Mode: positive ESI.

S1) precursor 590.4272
strong (>30%): 89.0614 103.0778 121.0634 133.0863 147.1031 [C7H15O3+] 148.0871 165.0917 [C10H13O2+] 193.1240 [C12H17O2+] 247.2008 291.2333 [C19H31O2+] 345.2352
medium (5-30%): 590.4314 [precursor]
Result: [M+NH4]+ of C31H56O9; best candidate, uncertain: CCCCCCCCCc1ccc(OCCOCCOCCOCCOCCOCCOCCOCCO)cc1. Retention time: 7.1 min.
Possible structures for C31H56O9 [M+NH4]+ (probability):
CCCCCCCCCc1ccc(OCCOCCOCCOCCOCCOCCOCCOCCO)cc1: 63%
none of these: 37%

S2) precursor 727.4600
strong (>30%): 727.4598 [precursor]
weak (<5%): 248.2120 344.2213 641.3555 [C31H54NaO12+ (loss of C6H14)]
Result: Ion C37H68NaO12+, likely [M+Na]+ of C37H68O12; structure open. This scan alone may not settle the call. Retention time: 7.0 min.
Possible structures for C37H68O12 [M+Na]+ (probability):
CCCCCCCCCc1ccc(OCCOCCOCCOCCOCCOCCOCCOCCOCCOCCOCCO)cc1: 35%
none of these: 65%

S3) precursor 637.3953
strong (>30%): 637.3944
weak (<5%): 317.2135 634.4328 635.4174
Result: The ion is C33H58NaO10+. This ion alone may not settle the call. Retention time: 7.4 min.

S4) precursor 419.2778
strong (>30%): 419.2773 [precursor]
medium (5-30%): 137.0616 [C8H9O2+] 339.2211 [C19H31O5+ (loss of C4H9Na)] 357.2258
weak (<5%): 191.1096 [C12H15O2+] 277.0876 293.1371 [C14H22NaO5+ (loss of C9H18)] 321.2092 [C19H29O4+ (loss of C4H11NaO)] 340.2317
Result: Ion C23H40NaO5+, likely [M+Na]+ of C23H40O5; structure open. This ion alone may not settle the call. Retention time: 7.1 min.

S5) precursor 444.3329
strong (>30%): 121.0660 [C8H9O+] 165.0919 [C10H13O2+] 233.1897 [C16H25O+] 315.1804 [C16H27O6+ (loss of C8H19N)]
medium (5-30%): 89.0606 111.0434 122.0706 127.0375 133.0870 147.0794 166.0962 177.1122 199.0977 [C10H15O4+] 209.1174 [C12H17O3+] 277.2175 316.1859 337.1625 377.1924
Result: [M+NH4]+ of C24H42O6; best candidate, uncertain: CC(C)(C)CC(C)(C)c1ccc(OCCOCCOCCOCCOCCO)cc1. Likely class: Benzene and substituted derivatives. Retention time: 6.8 min.
Possible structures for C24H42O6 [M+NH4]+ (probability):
CC(C)(C)CC(C)(C)c1ccc(OCCOCCOCCOCCOCCO)cc1: 67%
CCCCCC(C)(C)c1ccc(OCCOCCOCCOCCOCCO)cc1: 4%
none of these: 29%

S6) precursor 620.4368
strong (>30%): 89.0612 [C4H9O2+] 133.0870 165.0923 [C10H13O2+] 177.1133 [C8H17O4+] 233.1908 [C16H25O+] 277.2171 [C18H29O2+] 540.0062 603.4090
medium (5-30%): 121.0660 [C8H9O+] 147.0813 [C10H11O+] 209.1178 [C12H17O3+] 234.1952 278.2207 321.2433 [C20H33O3+] 477.9893 491.2858 [C24H43O10+ (loss of C8H19N)] 558.0163 620.4349 [precursor]
Result: [M+NH4]+ of C32H58O10; a weak lead is CCCCCCCCc1ccc(OCCOCCOCCOCCOCCOCCOCCOCCOCCO)cc1 or something close to it. Likely class: Benzene and substituted derivatives. Retention time: 6.7 min.
Possible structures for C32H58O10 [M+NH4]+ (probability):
Igepal CA, CC(C)(C)CC(C)(C)c1ccc(OCCOCCOCCOCCOCCOCCOCCOCCOCCO)cc1: 30%
CCCCCCCCc1ccc(OCCOCCOCCOCCOCCOCCOCCOCCOCCO)cc1: 13%
CC(C)CCCCCc1ccc(OCCOCCOCCOCCOCCOCCOCCOCCOCCO)cc1: 4%
none of these: 53%

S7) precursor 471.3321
strong (>30%): 89.0613 121.0662 [C8H9O+] 133.0870 147.0818 [C10H11O+] 165.0923 [C10H13O2+] 233.1908 [C16H25O+] 277.2169 [C18H29O2+ (loss of C8H18O5)]
medium (5-30%): 93.0711 [C7H9+] 119.0509 [C8H7O+] 122.0700 135.0817 [C9H11O+] 149.0967 [C10H13O+] 163.1133 [C11H15O+] 177.1214 209.1185 [C12H17O3+] 234.1944 278.2205 359.2073 [C18H31O7+ (loss of C8H16)]
Result: [M+H]+ of C26H46O7; best candidate, uncertain: CC(C)(C)CC(C)(C)c1ccc(OCCOCCOCCOCCOCCOCCO)cc1. Likely class: Benzene and substituted derivatives. Retention time: 6.7 min.
Possible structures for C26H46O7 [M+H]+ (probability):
CC(C)(C)CC(C)(C)c1ccc(OCCOCCOCCOCCOCCOCCO)cc1: 64%
none of these: 36%

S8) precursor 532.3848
strong (>30%): 89.0613 121.0661 [C8H9O+] 133.0869 165.0922 [C10H13O2+] 177.1140 233.1910 [C16H25O+ (*CCOc1ccc(C(C)(C)CC(C)(C)C)cc1)] 277.2171 [C18H29O2+ (*CCOCCOc1ccc(C(C)(C)CC(C)(C)C)cc1)] 403.2332 [C20H35O8+ (*c1ccc(OCCOCCOCCOCCOCCOCCOCCO)cc1)]
medium (5-30%): 147.0812 [C10H11O+] 149.0968 [C10H13O+] 166.0959 209.1179 [C12H17O3+] 234.1944 278.2195 321.2419 404.2356 515.3577 [C28H51O8+ (loss of NH3)] 516.3607
Result: Likely CC(C)(C)CC(C)(C)c1ccc(OCCOCCOCCOCCOCCOCCOCCO)cc1 (C28H50O8, [M+NH4]+). Likely class: Benzene and substituted derivatives. Retention time: 6.7 min.
Possible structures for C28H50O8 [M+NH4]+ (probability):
CC(C)(C)CC(C)(C)c1ccc(OCCOCCOCCOCCOCCOCCOCCO)cc1: 76%
none of these: 24%

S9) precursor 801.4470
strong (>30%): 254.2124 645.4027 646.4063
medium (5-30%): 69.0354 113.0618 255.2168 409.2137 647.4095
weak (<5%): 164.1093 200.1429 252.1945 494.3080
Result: Fragments with one fitting formula: 113.0618 C6H9O2+, 69.0354 C4H5O+. No confident formula. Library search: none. Retention time: 7.5 min.

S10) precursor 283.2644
strong (>30%): 69.0716 [C5H9+] 79.0564 81.0714 [C6H9+] 83.0879 93.0712 [C7H9+ (loss of C11H26O2)] 95.0864 [C7H11+ (loss of C11H24O2)] 97.0656 [C6H9O+ (loss of C12H26O)] 97.1025 [C7H13+ (loss of C11H22O2)] 107.0864 [C8H11+ (loss of C10H24O2)] 109.1028 [C8H13+ (loss of C10H22O2)] 111.0817 [C7H11O+ (loss of C11H24O)] 111.1183 [C8H15+ (loss of C10H20O2)] 121.1027 [C9H13+ (loss of C9H22O2)] 135.1181 [C10H15+ (loss of C8H20O2)] 139.1128 [C9H15O+ (loss of C9H20O)] 149.1335 [C11H17+ (loss of C7H18O2)] 163.1489
medium (5-30%): 177.1648
Result: Ion C18H35O2+, likely [M+H]+ of C18H34O2; structure open. Likely class: Fatty Acyls. Retention time: 7.0 min.

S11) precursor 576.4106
strong (>30%): 89.0610 [C4H9O2+] 121.0660 [C8H9O+] 133.0871 165.0921 [C10H13O2+] 177.1140 [C8H17O4+] 233.1912 [C16H25O+] 277.2172 [C18H29O2+]
medium (5-30%): 147.0815 [C10H11O+] 149.0978 [C10H13O+] 209.1180 [C12H17O3+] 234.1945 278.2208 321.2427 447.2589 [C22H39O9+ (loss of C8H19N)] 448.2608 559.3831 560.3864 576.4094 [precursor]
Result: [M+NH4]+ of C30H54O9; best candidate, uncertain: Anapoe-X-114, CC(C)(C)CC(C)(C)c1ccc(OCCOCCOCCOCCOCCOCCOCCOCCO)cc1. Likely class: Benzene and substituted derivatives. Retention time: 6.7 min.
Possible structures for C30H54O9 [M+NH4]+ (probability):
Anapoe-X-114, CC(C)(C)CC(C)(C)c1ccc(OCCOCCOCCOCCOCCOCCOCCOCCO)cc1: 59%
none of these: 41%

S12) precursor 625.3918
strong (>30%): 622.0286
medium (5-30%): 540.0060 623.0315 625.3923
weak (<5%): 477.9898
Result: The ion is C32H58NaO10+. This ion alone may not settle the call. Much of the strong signal is not assigned to this ion. Retention time: 6.8 min.

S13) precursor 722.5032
strong (>30%): 89.0620 133.0883 177.1129 [C8H17O4+] 247.2075 [C17H27O+] 291.2310 722.4980
medium (5-30%): 87.0470 131.0734 165.0931 [C10H13O2+] 220.9388 248.2147 278.8920 292.2354 335.2510
Result: Best ion formula, uncertain: C37H72NO12+. Retention time: 6.9 min.

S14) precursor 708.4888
strong (>30%): 89.0612 [C4H9O2+] 133.0873 165.0930 [C10H13O2+] 177.1114 221.1382 [C10H21O5+] 233.1910 [C16H25O+] 277.2169 [C18H29O2+] 683.4016 708.4871 [precursor]
medium (5-30%): 121.0664 [C8H9O+] 131.0697 149.0978 [C10H13O+] 209.1147 278.2213 292.2382 625.3942 683.7325 691.4609
Result: [M+NH4]+ of C36H66O12; best candidate, uncertain: Octoxynol-11, CC(C)(C)CC(C)(C)c1ccc(OCCOCCOCCOCCOCCOCCOCCOCCOCCOCCOCCO)cc1. Retention time: 6.8 min.
Possible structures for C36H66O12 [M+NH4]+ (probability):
Octoxynol-11, CC(C)(C)CC(C)(C)c1ccc(OCCOCCOCCOCCOCCOCCOCCOCCOCCOCCOCCO)cc1: 52%
CCCCCCCCc1ccc(OCCOCCOCCOCCOCCOCCOCCOCCOCCOCCOCCO)cc1: 8%
none of these: 40%

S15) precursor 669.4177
strong (>30%): 669.4173 [precursor]
weak (<5%): 89.0607 [C4H9O2+] 133.0837 166.0932 221.1391 [C10H21O5+] 247.2071 407.2052 [C20H32NaO7+] 451.2352 [C22H36NaO8+] 495.2527
Result: The ion is C34H62NaO11+. Likely class: Benzene and substituted derivatives. This ion alone may not settle the call. Retention time: 6.8 min.

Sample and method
Species: Homo sapiens
MS platform: maXis
Preparation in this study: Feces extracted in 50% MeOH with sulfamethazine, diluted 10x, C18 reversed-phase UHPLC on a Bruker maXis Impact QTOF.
Material: feces
Extract: 50% methanol
Treatment: with buffer
Clinical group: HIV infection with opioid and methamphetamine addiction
Method: C18 RP-UHPLC, Bruker maXis Impact
Title: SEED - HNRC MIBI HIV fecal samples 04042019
